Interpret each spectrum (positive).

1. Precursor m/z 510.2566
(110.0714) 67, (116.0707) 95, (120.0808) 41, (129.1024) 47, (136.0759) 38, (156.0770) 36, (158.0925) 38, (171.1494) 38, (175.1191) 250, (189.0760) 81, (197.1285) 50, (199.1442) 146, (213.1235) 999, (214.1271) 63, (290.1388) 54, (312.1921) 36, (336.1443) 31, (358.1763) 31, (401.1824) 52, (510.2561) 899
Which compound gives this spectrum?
Small ions: 116.0707 C5H10NO2+, 110.0714 C5H8N3+. Formula candidates: C23H36N5O8+ (score 0.41, explains 92%). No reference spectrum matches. Eluted at 2.2 min.

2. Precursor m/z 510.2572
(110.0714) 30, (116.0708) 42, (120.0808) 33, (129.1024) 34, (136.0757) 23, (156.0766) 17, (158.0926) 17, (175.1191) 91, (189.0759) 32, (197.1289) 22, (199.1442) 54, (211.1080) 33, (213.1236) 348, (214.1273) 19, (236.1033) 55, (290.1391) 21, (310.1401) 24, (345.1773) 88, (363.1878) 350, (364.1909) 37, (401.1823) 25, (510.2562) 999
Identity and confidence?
Small ions: 136.0757 C8H10NO+, 116.0708 C5H10NO2+, 110.0714 C5H8N3+. Formula candidates: C23H36N5O8+ (score 0.15, explains 97%). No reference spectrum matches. Eluted at 2.4 min.

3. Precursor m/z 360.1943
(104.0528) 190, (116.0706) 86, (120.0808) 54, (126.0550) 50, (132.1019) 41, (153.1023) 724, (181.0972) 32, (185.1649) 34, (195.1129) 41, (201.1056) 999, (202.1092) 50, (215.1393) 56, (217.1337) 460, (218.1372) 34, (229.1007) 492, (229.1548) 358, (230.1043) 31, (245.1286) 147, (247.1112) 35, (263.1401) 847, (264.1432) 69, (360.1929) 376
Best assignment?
Ion C16H30N3O4S+, likely [M+H]+ of C16H29N3O4S; structure open. (p = 0.86). Eluted at 2.3 min.
Assigned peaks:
  104.0528: C4H10NS+
  116.0706: C5H10NO2+
  126.0550: C6H8NO2+
  132.1019: C6H14NO2+
  153.1023: C8H13N2O+
  195.1129: C10H15N2O2+
  201.1056: C9H17N2OS+
  215.1393: C10H19N2O3+
  217.1337: C13H17N2O+
  229.1007: C10H17N2O2S+
  229.1548: C11H21N2O3+
  245.1286: C14H17N2O2+
  263.1401: C14H19N2O3+ (loss of C2H11NOS)
  360.1929: C16H30N3O4S+ precursor

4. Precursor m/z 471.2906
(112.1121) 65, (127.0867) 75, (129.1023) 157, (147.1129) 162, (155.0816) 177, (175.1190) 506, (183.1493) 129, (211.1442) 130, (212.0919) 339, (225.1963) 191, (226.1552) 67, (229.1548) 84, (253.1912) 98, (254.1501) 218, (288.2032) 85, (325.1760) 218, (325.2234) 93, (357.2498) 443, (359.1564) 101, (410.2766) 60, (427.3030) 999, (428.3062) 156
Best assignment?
Small ions: 155.0816 C7H11N2O2+, 147.1129 C6H15N2O2+, 127.0867 C6H11N2O+, 112.1121 C7H14N+. No formula scored well. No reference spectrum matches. Eluted at 2.3 min.

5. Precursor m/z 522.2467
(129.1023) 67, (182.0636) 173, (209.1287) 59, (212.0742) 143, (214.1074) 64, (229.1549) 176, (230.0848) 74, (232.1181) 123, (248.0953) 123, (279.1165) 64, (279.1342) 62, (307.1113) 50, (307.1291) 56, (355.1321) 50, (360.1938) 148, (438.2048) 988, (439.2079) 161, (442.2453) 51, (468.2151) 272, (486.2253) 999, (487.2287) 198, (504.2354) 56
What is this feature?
Ion C25H36N3O9+, likely [M+H]+ of C25H35N3O9; structure open. This scan alone may not settle the call. (p = 0.78). Eluted at 2.2 min.
Assigned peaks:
  209.1287: C11H17N2O2+
  214.1074: C10H16NO4+
  229.1549: C11H21N2O3+
  232.1181: C10H18NO5+
  248.0953: C16H12N2O+•
  279.1165: C22H15+
  279.1342: C14H19N2O4+
  307.1291: C15H19N2O5+
  360.1938: C21H28O5+•
  468.2151: C25H30N3O6+ (loss of 3 H2O)
  486.2253: C25H32N3O7+ (loss of 2 H2O)
  504.2354: C25H34N3O8+ (loss of H2O)

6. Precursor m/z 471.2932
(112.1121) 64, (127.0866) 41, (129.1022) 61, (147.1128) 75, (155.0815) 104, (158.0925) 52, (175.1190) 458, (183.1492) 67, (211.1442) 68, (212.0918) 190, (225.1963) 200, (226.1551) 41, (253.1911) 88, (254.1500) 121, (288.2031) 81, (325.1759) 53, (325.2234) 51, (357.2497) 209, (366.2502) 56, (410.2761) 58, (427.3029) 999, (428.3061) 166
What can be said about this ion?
Mass differences fit CO2 to 427.3029. Small ions: 158.0925 C6H12N3O2+, 155.0815 C7H11N2O2+, 147.1128 C6H15N2O2+, 112.1121 C7H14N+. Formula candidates: C21H39N6O6+ (score 0.14, explains 94%). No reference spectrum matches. Eluted at 2.3 min.

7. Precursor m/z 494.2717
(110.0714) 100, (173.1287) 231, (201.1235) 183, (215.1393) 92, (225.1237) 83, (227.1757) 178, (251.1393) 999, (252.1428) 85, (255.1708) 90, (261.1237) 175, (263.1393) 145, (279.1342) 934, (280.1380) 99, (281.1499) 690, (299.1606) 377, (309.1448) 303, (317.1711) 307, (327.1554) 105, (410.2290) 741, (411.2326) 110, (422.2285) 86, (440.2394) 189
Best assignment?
Mass differences fit 3 H2O to 440.2394. Small ions: 173.1287 C8H17N2O2+, 110.0714 C5H8N3+. No formula scored well. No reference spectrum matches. Eluted at 2.3 min.

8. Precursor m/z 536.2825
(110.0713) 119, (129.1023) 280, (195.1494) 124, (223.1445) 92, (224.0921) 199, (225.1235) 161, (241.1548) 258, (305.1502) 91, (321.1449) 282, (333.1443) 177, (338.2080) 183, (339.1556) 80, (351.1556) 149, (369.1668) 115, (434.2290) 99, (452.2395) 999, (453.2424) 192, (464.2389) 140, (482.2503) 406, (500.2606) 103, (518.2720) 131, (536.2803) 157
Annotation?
Mass differences fit H2O to 518.2720, 2 H2O to 500.2606, 3 H2O to 482.2503. Small ions: 110.0713 C5H8N3+. Formula candidates: C24H38N7O7+ (score 0.18, explains 95%). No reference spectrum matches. Eluted at 2.2 min.

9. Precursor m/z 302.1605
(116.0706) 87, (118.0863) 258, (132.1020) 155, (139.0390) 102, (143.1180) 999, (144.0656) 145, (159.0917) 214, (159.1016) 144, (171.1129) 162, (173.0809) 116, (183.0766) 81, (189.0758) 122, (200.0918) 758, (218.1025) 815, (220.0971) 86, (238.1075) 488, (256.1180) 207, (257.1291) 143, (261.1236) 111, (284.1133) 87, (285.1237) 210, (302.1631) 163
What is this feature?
Best ion formula, uncertain: C14H24NO6+. This scan alone may not settle the call. (p = 0.60). Eluted at 2.3 min.
Assigned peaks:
  116.0706: C5H10NO2+
  118.0863: C5H12NO2+
  132.1020: C6H14NO2+
  139.0390: C7H7O3+
  144.0656: C6H10NO3+
  159.1016: C8H15O3+
  173.0809: C8H13O4+
  189.0758: C8H13O5+
  200.0918: C9H14NO4+
  218.1025: C9H16NO5+ (loss of C5H8O)
  220.0971: C12H14NO3+ (loss of C2H10O3)
  238.1075: C12H16NO4+ (loss of C2H8O2)
  256.1180: C12H18NO5+ (loss of C2H6O)
  302.1631: C14H24NO6+ precursor

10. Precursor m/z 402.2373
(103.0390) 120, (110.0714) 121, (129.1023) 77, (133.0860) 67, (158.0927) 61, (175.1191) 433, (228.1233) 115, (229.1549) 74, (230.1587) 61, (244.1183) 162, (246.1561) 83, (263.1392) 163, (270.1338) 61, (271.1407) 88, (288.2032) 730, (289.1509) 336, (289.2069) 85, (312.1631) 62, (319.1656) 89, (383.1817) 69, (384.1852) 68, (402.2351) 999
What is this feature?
Small ions: 158.0927 C6H12N3O2+, 133.0860 C6H13O3+, 110.0714 C5H8N3+, 103.0390 C4H7O3+. No formula scored well. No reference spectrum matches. Eluted at 2.2 min.

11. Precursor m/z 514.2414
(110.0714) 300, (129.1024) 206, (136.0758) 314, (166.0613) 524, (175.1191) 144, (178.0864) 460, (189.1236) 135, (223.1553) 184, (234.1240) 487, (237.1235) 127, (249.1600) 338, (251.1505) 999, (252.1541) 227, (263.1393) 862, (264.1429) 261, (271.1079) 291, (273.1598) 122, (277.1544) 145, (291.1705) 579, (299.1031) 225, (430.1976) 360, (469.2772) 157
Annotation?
Small ions: 136.0758 C8H10NO+, 110.0714 C5H8N3+. No formula scored well. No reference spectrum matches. Eluted at 2.3 min.

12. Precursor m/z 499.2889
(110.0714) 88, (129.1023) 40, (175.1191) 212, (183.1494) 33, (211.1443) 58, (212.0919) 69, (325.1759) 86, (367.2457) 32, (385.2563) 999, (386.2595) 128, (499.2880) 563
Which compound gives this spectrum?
Best ion formula, uncertain: C22H39N6O7+. (p = 0.55). Eluted at 2.4 min.
Assigned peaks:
  110.0714: C5H8N3+
  175.1191: C6H15N4O2+
  211.1443: C11H19N2O2+
  212.0919: C10H14NO4+
  325.1759: C16H25N2O5+
  385.2563: C17H33N6O4+
  499.2880: C22H39N6O7+ precursor

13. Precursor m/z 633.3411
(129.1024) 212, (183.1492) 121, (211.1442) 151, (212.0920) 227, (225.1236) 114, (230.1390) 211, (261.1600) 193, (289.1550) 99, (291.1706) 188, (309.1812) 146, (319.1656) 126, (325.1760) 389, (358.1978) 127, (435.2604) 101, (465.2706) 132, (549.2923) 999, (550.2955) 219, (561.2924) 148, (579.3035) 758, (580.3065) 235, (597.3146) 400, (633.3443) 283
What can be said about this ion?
No formula scored well. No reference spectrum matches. Eluted at 2.2 min.

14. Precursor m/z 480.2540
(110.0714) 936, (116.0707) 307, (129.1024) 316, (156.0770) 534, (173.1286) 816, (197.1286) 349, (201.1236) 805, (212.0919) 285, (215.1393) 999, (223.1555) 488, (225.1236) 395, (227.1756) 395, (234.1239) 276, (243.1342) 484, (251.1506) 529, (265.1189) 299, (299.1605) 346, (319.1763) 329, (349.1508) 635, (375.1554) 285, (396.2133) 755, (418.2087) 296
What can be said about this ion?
Ion C20H38N3O10+, likely [M+H]+ of C20H37N3O10; structure open. (p = 0.78). Eluted at 2.2 min.
Assigned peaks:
  110.0714: C5H8N3+
  116.0707: C5H10NO2+
  156.0770: C6H10N3O2+
  173.1286: C8H17N2O2+
  197.1286: C10H17N2O2+
  201.1236: C9H17N2O3+
  212.0919: C10H14NO4+
  215.1393: C10H19N2O3+
  225.1236: C11H17N2O3+
  227.1756: C12H23N2O2+
  234.1239: C12H16N3O2+
  243.1342: C11H19N2O4+
  299.1605: C14H23N2O5+
  319.1763: C15H27O7+
  349.1508: C15H25O9+
  396.2133: C19H30N3O6+ (loss of CH8O4)
  418.2087: C19H32NO9+ (loss of CH6N2O)

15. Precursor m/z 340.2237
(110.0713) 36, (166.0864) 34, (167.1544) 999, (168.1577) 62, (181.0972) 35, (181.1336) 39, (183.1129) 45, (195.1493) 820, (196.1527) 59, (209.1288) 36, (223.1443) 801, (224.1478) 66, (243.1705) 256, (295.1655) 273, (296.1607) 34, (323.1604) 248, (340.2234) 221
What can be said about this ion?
Best ion formula, uncertain: C17H30N3O4+. (p = 0.78). Eluted at 2.2 min.
Assigned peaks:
  167.1544: C10H19N2+
  183.1129: C9H15N2O2+
  195.1493: C11H19N2O+
  223.1443: C12H19N2O2+
  243.1705: C12H23N2O3+ (loss of C5H7NO)
  295.1655: C15H23N2O4+ (loss of C2H7N)
  340.2234: C17H30N3O4+ precursor

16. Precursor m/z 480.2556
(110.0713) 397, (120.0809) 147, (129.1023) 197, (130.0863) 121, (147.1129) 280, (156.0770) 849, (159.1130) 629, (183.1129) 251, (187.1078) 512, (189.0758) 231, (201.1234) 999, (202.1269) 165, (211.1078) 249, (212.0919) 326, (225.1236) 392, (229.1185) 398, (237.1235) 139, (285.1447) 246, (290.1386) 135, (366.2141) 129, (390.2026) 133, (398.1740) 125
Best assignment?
Ion C20H38N3O10+, likely [M+H]+ of C20H37N3O10; structure open. (p = 0.76). Eluted at 2.3 min.
Assigned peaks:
  110.0713: C5H8N3+
  130.0863: C6H12NO2+
  147.1129: C6H15N2O2+
  156.0770: C6H10N3O2+
  159.1130: C7H15N2O2+
  183.1129: C9H15N2O2+
  187.1078: C8H15N2O3+
  189.0758: C8H13O5+
  201.1234: C9H17N2O3+
  211.1078: C10H15N2O3+
  212.0919: C10H14NO4+
  225.1236: C11H17N2O3+
  229.1185: C10H17N2O4+
  237.1235: C12H17N2O3+
  285.1447: C13H21N2O5+
  366.2141: C19H30N2O5+•
  390.2026: C20H28N3O5+ (loss of H10O5)

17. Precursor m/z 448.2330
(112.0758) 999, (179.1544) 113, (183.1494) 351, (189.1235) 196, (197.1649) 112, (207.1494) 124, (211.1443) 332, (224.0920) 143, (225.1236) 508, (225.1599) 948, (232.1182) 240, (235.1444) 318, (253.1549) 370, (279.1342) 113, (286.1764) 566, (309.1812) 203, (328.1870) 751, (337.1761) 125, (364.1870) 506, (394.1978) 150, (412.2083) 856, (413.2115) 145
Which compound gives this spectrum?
Small ions: 112.0758 C6H10NO+. No formula scored well. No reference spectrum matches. Eluted at 2.2 min.

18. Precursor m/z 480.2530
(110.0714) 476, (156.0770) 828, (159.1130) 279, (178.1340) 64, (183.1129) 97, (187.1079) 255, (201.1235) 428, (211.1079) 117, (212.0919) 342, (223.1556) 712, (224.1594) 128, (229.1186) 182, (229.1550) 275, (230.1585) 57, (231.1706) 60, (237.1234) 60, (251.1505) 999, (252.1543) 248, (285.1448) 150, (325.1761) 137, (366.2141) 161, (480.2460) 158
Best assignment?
Best ion formula, uncertain: C20H38N3O10+. This scan alone may not settle the call. (p = 0.72). Eluted at 2.3 min.
Assigned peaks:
  110.0714: C5H8N3+
  156.0770: C6H10N3O2+
  159.1130: C7H15N2O2+
  178.1340: C10H16N3+
  183.1129: C9H15N2O2+
  187.1079: C8H15N2O3+
  201.1235: C9H17N2O3+
  211.1079: C10H15N2O3+
  212.0919: C10H14NO4+
  229.1186: C10H17N2O4+
  229.1550: C11H21N2O3+
  231.1706: C11H23N2O3+
  237.1234: C12H17N2O3+
  285.1448: C13H21N2O5+
  366.2141: C19H30N2O5+•

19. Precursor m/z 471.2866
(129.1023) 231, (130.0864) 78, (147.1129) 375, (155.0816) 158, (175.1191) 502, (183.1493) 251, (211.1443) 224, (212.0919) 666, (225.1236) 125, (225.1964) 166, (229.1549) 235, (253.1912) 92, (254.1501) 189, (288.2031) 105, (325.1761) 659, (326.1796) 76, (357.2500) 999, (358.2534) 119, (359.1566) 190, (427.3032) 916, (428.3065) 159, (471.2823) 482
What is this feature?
Small ions: 155.0816 C7H11N2O2+, 147.1129 C6H15N2O2+, 130.0864 C6H12NO2+. No formula scored well. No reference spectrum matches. Eluted at 2.3 min.

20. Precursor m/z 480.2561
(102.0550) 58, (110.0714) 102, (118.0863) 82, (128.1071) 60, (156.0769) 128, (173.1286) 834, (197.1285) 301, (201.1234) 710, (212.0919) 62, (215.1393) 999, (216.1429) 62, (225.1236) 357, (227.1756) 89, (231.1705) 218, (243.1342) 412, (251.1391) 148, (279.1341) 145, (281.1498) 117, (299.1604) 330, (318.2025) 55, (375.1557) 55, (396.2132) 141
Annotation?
Ion C20H38N3O10+, likely [M+H]+ of C20H37N3O10; structure open. (p = 0.85). Eluted at 2.2 min.
Assigned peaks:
  102.0550: C4H8NO2+
  110.0714: C5H8N3+
  118.0863: C5H12NO2+
  128.1071: C7H14NO+
  156.0769: C6H10N3O2+
  173.1286: C8H17N2O2+
  197.1285: C10H17N2O2+
  201.1234: C9H17N2O3+
  212.0919: C10H14NO4+
  215.1393: C10H19N2O3+
  225.1236: C11H17N2O3+
  227.1756: C12H23N2O2+
  231.1705: C11H23N2O3+
  243.1342: C11H19N2O4+
  251.1391: C13H19N2O3+
  299.1604: C14H23N2O5+
  318.2025: C14H28N3O5+
  396.2132: C19H30N3O6+ (loss of CH8O4)

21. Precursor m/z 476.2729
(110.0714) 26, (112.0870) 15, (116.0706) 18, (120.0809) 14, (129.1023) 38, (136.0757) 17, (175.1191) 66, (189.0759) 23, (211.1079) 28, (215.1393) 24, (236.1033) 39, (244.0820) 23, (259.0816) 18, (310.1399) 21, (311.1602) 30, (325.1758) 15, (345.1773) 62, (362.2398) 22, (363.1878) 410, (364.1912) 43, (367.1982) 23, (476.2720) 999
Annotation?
Small ions: 110.0714 C5H8N3+. Formula candidates: C20H38N5O8+ (score 0.14, explains 91%). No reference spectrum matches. Eluted at 2.2 min.

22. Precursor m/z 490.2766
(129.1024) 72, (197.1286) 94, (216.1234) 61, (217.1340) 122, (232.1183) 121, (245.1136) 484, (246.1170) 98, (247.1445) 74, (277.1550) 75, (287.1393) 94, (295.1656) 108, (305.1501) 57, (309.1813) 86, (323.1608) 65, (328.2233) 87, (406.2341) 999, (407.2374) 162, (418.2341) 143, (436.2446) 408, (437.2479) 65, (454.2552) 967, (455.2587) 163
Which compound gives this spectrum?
Best ion formula, uncertain: C22H40N3O9+. This scan alone may not settle the call. (p = 0.73). Eluted at 2.2 min.
Assigned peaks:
  197.1286: C10H17N2O2+
  216.1234: C10H18NO4+
  217.1340: C13H17N2O+
  232.1183: C10H18NO5+
  245.1136: C10H17N2O5+
  247.1445: C14H19N2O2+
  295.1656: C15H23N2O4+
  309.1813: C16H25N2O4+
  328.2233: C16H30N3O4+
  406.2341: C21H32N3O5+ (loss of CH8O4)
  418.2341: C22H32N3O5+ (loss of H8O4)
  436.2446: C22H34N3O6+ (loss of 3 H2O)
  454.2552: C22H36N3O7+ (loss of 2 H2O)

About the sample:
Sample origin: Niastella sp. CF465
Acquired on: Q Exactive
Preparation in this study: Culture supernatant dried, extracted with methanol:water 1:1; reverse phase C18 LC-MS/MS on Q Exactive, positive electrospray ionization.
Material: culture supernatant
Medium: R2A
Method: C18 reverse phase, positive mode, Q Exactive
Strain: Niastella sp. CF465
Extract: methanol-water (1:1)
Project: Populus trees 153 microbial isolates
Keywords: Populus tree, Plant-microbiome
Accession: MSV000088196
